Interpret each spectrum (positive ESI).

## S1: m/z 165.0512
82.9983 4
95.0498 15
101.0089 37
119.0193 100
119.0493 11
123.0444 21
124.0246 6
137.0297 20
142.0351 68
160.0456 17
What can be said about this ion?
Likely magnesium adduct ion: MgC6H9N2O2+. Collision energy 27.5.

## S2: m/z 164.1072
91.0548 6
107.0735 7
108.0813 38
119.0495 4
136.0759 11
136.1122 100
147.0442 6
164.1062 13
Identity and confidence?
C10H14NO+; most likely C10H13NO as [M+H]+. No structure assigned. Collision energy 27.5.
Assigned peaks: m/z 164.1062 C10H14NO+ (precursor); m/z 136.1122 C9H14N+ (loss of CO); m/z 136.0759 C8H10NO+ (loss of C2H4); m/z 119.0495 C8H7O+ (loss of C2H7N); m/z 108.0813 C7H10N+ (loss of C3H4O); m/z 91.0548 C7H7+ (loss of C3H7NO)

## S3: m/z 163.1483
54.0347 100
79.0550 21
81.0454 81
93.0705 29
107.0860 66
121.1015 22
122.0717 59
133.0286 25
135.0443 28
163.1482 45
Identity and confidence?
Tentative composition C12H19+. The call may need more than this one scan. Collision energy 27.5.

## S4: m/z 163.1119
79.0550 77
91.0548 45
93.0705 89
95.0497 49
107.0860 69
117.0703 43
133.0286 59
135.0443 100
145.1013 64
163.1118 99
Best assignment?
Composition C11H15O+; not identified further. Collision energy 27.5.
Assigned peaks: m/z 163.1118 C11H15O+ (precursor); m/z 145.1013 C11H13+ (loss of H2O); m/z 117.0703 C9H9+ (loss of C2H6O); m/z 107.0860 C8H11+ (loss of C3H4O); m/z 95.0497 C6H7O+ (loss of C5H8); m/z 93.0705 C7H9+ (loss of C4H6O); m/z 91.0548 C7H7+ (loss of C4H8O); m/z 79.0550 C6H7+ (loss of C5H8O)

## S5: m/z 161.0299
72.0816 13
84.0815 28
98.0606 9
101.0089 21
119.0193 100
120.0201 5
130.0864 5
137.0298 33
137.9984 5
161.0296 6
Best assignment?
Likely magnesium adduct ion: MgC4H9O5+. Collision energy 27.5.

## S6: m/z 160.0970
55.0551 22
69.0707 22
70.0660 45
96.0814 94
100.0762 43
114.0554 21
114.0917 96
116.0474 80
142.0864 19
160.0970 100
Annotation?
C7H14NO3+; most likely C7H13NO3 as [M+H]+. No structure assigned. Collision energy 27.5.
Assigned peaks: m/z 160.0970 C7H14NO3+ (precursor); m/z 142.0864 C7H12NO2+ (loss of H2O); m/z 114.0917 C6H12NO+ (loss of CH2O2); m/z 114.0554 C5H8NO2+ (loss of C2H6O); m/z 100.0762 C5H10NO+ (loss of C2H4O2); m/z 96.0814 C6H10N+ (loss of CH2O2 + H2O); m/z 70.0660 C4H8N+ (loss of C3H6O3); m/z 69.0707 C5H9+ (loss of C2H5NO3); m/z 55.0551 C4H7+ (loss of C3H7NO3)

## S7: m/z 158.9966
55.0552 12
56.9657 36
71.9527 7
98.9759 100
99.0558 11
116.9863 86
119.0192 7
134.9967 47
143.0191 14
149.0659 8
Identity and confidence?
Likely inorganic or metal-containing ion. Collision energy 27.5.

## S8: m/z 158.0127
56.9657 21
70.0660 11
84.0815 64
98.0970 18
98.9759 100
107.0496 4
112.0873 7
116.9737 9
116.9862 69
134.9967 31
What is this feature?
No formula scored well. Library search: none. Collision energy 27.5.

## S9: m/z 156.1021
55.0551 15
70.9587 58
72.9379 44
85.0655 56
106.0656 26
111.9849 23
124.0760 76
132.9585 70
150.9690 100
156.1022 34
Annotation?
C8H14NO2+; most likely C8H13NO2 as [M+H]+. No structure assigned. Much of the strong signal is not assigned to this ion. Collision energy 27.5.

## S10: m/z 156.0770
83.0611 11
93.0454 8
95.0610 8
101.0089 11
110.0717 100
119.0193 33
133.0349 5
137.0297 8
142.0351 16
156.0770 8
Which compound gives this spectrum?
Tentatively histidine, NC(Cc1c[nH]cn1)C(=O)O (C6H9N3O2, [M+H]+). Likely class: Carboxylic acids and derivatives. Collision energy 27.5.
Structure candidates for C6H9N3O2 [M+H]+, most likely first: histidine, NC(Cc1c[nH]cn1)C(=O)O: 0.56; [2-amino-2-(1H-imidazol-5-yl)ethyl] formate, NC(COC=O)c1cnc[nH]1: 0.07; not listed: 0.37
Assigned peaks: m/z 156.0770 C6H10N3O2+ (precursor); m/z 110.0717 C5H8N3+ (loss of CH2O2); m/z 95.0610 C5H7N2+ (loss of CH3NO2); m/z 93.0454 C5H5N2+ (loss of CH5NO2); m/z 83.0611 C4H7N2+ (loss of C2H3NO2)

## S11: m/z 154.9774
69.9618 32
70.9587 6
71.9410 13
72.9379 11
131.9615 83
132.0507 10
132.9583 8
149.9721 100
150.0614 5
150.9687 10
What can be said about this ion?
Likely inorganic or metal-containing ion. Collision energy 27.5.

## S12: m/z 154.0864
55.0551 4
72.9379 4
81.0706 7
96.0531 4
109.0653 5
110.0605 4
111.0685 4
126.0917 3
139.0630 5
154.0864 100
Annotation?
C8H12NO2+; most likely C8H11NO2 as [M+H]+. No structure assigned. Collision energy 27.5.
Assigned peaks: m/z 154.0864 C8H12NO2+ (precursor); m/z 139.0630 C7H9NO2+•; m/z 126.0917 C7H12NO+ (loss of CO); m/z 110.0605 C6H8NO+ (loss of C2H4O); m/z 109.0653 C7H9O+ (loss of CH3NO); m/z 81.0706 C6H9+ (loss of C2H3NO2); m/z 55.0551 C4H7+ (loss of C4H5NO2)

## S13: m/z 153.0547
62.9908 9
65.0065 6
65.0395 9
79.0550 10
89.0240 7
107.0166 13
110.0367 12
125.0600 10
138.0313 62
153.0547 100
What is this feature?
C8H9O3+; most likely C8H8O3 as [M+H]+. No structure assigned. Collision energy 27.5.
Structure candidates for C8H8O3 [M+H]+, most likely first: 3-Methoxytropolone, COc1ccccc(O)c1=O: 0.18; not listed: 0.82
Assigned peaks: m/z 153.0547 C8H9O3+ (precursor); m/z 138.0313 C7H6O3+•; m/z 125.0600 C7H9O2+ (loss of CO); m/z 110.0367 C6H6O2+•; m/z 89.0240 C3H5O3+ (loss of C5H4); m/z 79.0550 C6H7+ (loss of C2H2O3); m/z 65.0395 C5H5+ (loss of C3H4O3)

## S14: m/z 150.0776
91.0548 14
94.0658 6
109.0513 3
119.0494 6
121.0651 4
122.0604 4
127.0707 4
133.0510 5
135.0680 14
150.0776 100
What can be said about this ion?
Tentative composition C6H8N5+. Collision energy 27.5.

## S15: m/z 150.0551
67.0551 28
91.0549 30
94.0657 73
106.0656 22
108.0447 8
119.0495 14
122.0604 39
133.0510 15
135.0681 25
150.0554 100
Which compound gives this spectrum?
Tentatively Pyridoxal, Cc1ncc(CO)c(C=O)c1O (C8H9NO3, [M+H-H2O]+). Likely class: Pyridines and derivatives. Collision energy 27.5.
Structure candidates for C8H9NO3 [M+H-H2O]+, most likely first: Pyridoxal, Cc1ncc(CO)c(C=O)c1O: 0.69; not listed: 0.31
Assigned peaks: m/z 150.0554 C8H8NO2+ (precursor); m/z 122.0604 C7H8NO+ (loss of CO); m/z 108.0447 C6H6NO+ (loss of C2H2O); m/z 106.0656 C7H8N+ (loss of CO2); m/z 94.0657 C6H8N+ (loss of C2O2); m/z 91.0549 C7H7+ (loss of CHNO2); m/z 67.0551 C5H7+ (loss of C3HNO2)

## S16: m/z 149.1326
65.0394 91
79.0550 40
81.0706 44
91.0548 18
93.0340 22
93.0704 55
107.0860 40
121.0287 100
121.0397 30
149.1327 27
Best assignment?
Composition C11H17+; not identified further. Collision energy 27.5.
Assigned peaks: m/z 149.1327 C11H17+ (precursor); m/z 107.0860 C8H11+ (loss of C3H6); m/z 93.0704 C7H9+ (loss of C4H8); m/z 91.0548 C7H7+ (loss of C4H10); m/z 81.0706 C6H9+ (loss of C5H8); m/z 79.0550 C6H7+ (loss of C5H10); m/z 65.0394 C5H5+ (loss of C6H12)

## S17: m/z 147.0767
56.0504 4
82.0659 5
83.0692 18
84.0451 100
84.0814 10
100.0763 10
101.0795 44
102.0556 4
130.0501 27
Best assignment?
Tentatively Glutamine, NC(=O)CCC(N)C(=O)O (C5H10N2O3, [M+H]+). Likely class: Carboxylic acids and derivatives. Collision energy 27.5.
Structure candidates for C5H10N2O3 [M+H]+, most likely first: Glutamine, NC(=O)CCC(N)C(=O)O: 0.58; [(1R)-1,4-diamino-4-oxobutyl] formate, NC(=O)CCC(N)OC=O: 0.05; not listed: 0.37
Assigned peaks: m/z 130.0501 C5H8NO3+ (loss of NH3); m/z 102.0556 C4H8NO2+ (loss of CH3NO); m/z 84.0451 C4H6NO+ (loss of CH5NO2); m/z 56.0504 C3H6N+ (loss of C2H5NO3)

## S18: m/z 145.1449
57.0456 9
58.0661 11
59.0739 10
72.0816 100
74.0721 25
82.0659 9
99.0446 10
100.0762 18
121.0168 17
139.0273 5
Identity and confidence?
C6H17N4+; most likely C6H16N4 as [M+H]+. No structure assigned. Likely class: Organonitrogen compounds. Collision energy 27.5.
Structure candidates for C6H16N4 [M+H]+, most likely first: N6-Methylagmatine, CNC(=N)NCCCCN: 0.32; not listed: 0.68
Assigned peaks: m/z 72.0816 C4H10N+ (loss of C2H7N3); m/z 58.0661 C3H8N+ (loss of C3H9N3); m/z 57.0456 C2H5N2+ (loss of C4H12N2)

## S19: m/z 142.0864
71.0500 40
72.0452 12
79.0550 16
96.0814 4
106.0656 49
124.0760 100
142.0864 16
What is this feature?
C7H12NO2+; most likely C7H11NO2 as [M+H]+. No structure assigned. Collision energy 27.5.
Assigned peaks: m/z 142.0864 C7H12NO2+ (precursor); m/z 124.0760 C7H10NO+ (loss of H2O); m/z 106.0656 C7H8N+ (loss of 2 H2O); m/z 96.0814 C6H10N+ (loss of CH2O2); m/z 79.0550 C6H7+ (loss of CH5NO2); m/z 72.0452 C3H6NO+ (loss of C4H6O); m/z 71.0500 C4H7O+ (loss of C3H5NO)

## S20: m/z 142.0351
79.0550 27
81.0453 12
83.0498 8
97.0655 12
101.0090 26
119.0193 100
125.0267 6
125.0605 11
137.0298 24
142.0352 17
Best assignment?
No formula scored well. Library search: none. Collision energy 27.5.

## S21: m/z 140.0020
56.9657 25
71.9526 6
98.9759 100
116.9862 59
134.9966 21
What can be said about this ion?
Likely inorganic or metal-containing ion. Collision energy 27.5.

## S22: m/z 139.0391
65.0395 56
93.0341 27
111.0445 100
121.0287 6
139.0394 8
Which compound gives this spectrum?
Tentatively 3,4-Dihydroxybenzaldehyde, O=Cc1ccc(O)c(O)c1 (C7H6O3, [M+H]+). Collision energy 27.5.
Structure candidates for C7H6O3 [M+H]+, most likely first: 3,4-Dihydroxybenzaldehyde, O=Cc1ccc(O)c(O)c1: 0.59; 2,3-Dihydroxybenzaldehyde, O=Cc1cccc(O)c1O: 0.06; 2,5-Dihydroxybenzaldehyde, O=Cc1cc(O)ccc1O: 0.04; not listed: 0.31
Assigned peaks: m/z 139.0394 C7H7O3+ (precursor); m/z 121.0287 C7H5O2+ (loss of H2O); m/z 111.0445 C6H7O2+ (loss of CO); m/z 93.0341 C6H5O+ (loss of CH2O2); m/z 65.0395 C5H5+ (loss of C2H2O3)

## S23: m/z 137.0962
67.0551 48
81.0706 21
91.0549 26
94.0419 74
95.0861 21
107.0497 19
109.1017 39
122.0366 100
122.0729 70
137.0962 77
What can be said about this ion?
C9H13O+; most likely C9H12O as [M+H]+. No structure assigned. Collision energy 27.5.
Structure candidates for C9H12O [M+H]+, most likely first: Mesitol, Cc1cc(C)c(O)c(C)c1: 0.40; 2,4,4-trimethylcyclohexa-2,5-dien-1-one, CC1=CC(C)(C)C=CC1=O: 0.20; 2,3,6-Trimethylphenol, Cc1ccc(C)c(O)c1C: 0.06; 3,4,5-trimethylphenol, Cc1cc(O)cc(C)c1C: 0.05; 2,3,5-trimethylphenol, Cc1cc(C)c(C)c(O)c1: 0.04; not listed: 0.25
Assigned peaks: m/z 137.0962 C9H13O+ (precursor); m/z 122.0729 C8H10O+•; m/z 109.1017 C8H13+ (loss of CO); m/z 107.0497 C7H7O+ (loss of C2H6); m/z 95.0861 C7H11+ (loss of C2H2O); m/z 94.0419 C6H6O+•; m/z 91.0549 C7H7+ (loss of C2H6O); m/z 81.0706 C6H9+ (loss of C3H4O); m/z 67.0551 C5H7+ (loss of C4H6O)

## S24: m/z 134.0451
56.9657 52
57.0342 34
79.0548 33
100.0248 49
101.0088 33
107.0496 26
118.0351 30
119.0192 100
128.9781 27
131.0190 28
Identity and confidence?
No formula scored well. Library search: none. Collision energy 27.5.

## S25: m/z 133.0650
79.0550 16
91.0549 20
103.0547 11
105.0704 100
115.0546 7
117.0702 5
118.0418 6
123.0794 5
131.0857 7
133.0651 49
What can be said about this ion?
C9H9O+; most likely C9H8O as [M+H]+. No structure assigned. Collision energy 27.5.
Structure candidates for C9H8O [M+H]+, most likely first: 6-methyl-1-benzofuran, Cc1ccc2ccoc2c1: 0.04; 4-Methylbenzofuran, Cc1cccc2occc12: 0.03; 5-methyl-1-benzofuran, Cc1ccc2occc2c1: 0.03; not listed: 0.90
Assigned peaks: m/z 133.0651 C9H9O+ (precursor); m/z 115.0546 C9H7+ (loss of H2O); m/z 105.0704 C8H9+ (loss of CO); m/z 103.0547 C8H7+ (loss of CH2O); m/z 91.0549 C7H7+ (loss of C2H2O); m/z 79.0550 C6H7+ (loss of C3H2O)

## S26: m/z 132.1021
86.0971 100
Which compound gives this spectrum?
[M+H]+ of C6H13NO2; a weak lead is Leucine, CC(C)CC(N)C(=O)O or something close to it. Likely class: Carboxylic acids and derivatives. Collision energy 27.5.
Structure candidates for C6H13NO2 [M+H]+, most likely first: Leucine, CC(C)CC(N)C(=O)O: 0.54; Isoleucine, CCC(C)C(N)C(=O)O: 0.09; not listed: 0.37
Assigned peaks: m/z 86.0971 C5H12N+ (loss of CH2O2)

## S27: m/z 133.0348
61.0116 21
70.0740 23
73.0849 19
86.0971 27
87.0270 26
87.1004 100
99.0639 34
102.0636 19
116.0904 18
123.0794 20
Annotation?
No formula scored well. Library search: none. Collision energy 27.5.

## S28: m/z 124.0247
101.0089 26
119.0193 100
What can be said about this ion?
Likely magnesium adduct ion: MgC4H6NO2+. Collision energy 27.5.

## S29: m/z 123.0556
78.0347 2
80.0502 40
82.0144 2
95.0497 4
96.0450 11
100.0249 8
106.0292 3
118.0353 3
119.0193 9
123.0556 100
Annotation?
[M+H]+ of C6H6N2O, probably Nicotinamide, NC(=O)c1cccnc1. Likely class: Pyridines and derivatives. Collision energy 27.5.
Structure candidates for C6H6N2O [M+H]+, most likely first: Nicotinamide, NC(=O)c1cccnc1: 0.87; 4H-pyridine-4-carboxamide, NC(=O)C1C=C=NC=C1: 0.05; not listed: 0.08
Assigned peaks: m/z 123.0556 C6H7N2O+ (precursor); m/z 106.0292 C6H4NO+ (loss of NH3); m/z 96.0450 C5H6NO+ (loss of HCN); m/z 80.0502 C5H6N+ (loss of HNCO); m/z 78.0347 C5H4N+ (loss of CH3NO)

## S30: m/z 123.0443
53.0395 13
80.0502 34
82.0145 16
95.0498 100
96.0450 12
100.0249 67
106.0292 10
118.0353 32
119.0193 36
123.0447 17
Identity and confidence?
C7H7O2+; most likely C7H6O2 as [M+H]+. No structure assigned. Much of the strong signal is not assigned to this ion. Collision energy 27.5.

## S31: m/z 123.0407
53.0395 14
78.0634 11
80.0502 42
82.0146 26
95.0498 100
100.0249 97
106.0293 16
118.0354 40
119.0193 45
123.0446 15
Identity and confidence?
No formula scored well. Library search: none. Collision energy 27.5.

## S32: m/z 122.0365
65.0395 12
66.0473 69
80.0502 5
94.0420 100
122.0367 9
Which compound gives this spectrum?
Precursor loses CO to 94.0420. Candidate ion formulas, none certain: C3H9NO2P+ (72% of fragment height). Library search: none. Collision energy 27.5.

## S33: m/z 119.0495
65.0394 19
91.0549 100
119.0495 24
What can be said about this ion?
Composition C8H7O+; not identified further. Collision energy 27.5.
Structure candidates, most likely first: Phenylacetic acid, O=C(O)Cc1ccccc1 as [M+H-H2O]+: 0.30; 4-ethenylidenecyclohexa-2,5-dien-1-one, C=C=C1C=CC(=O)C=C1 as [M+H]+: 0.04; not listed: 0.66
Assigned peaks: m/z 119.0495 C8H7O+ (precursor); m/z 91.0549 C7H7+ (loss of CO); m/z 65.0394 C5H5+ (loss of C3H2O)

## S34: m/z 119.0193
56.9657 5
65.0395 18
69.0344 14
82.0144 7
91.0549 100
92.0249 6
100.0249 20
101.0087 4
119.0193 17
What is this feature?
No formula scored well. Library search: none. Collision energy 27.5.

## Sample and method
Species named by the depositors: Pterocarpus macrocarpus
Mass spectrometer: Q Exactive
Dataset: Reference metabolome of Pterocarpus macrocarpus, several tissues, redundant spectra removed
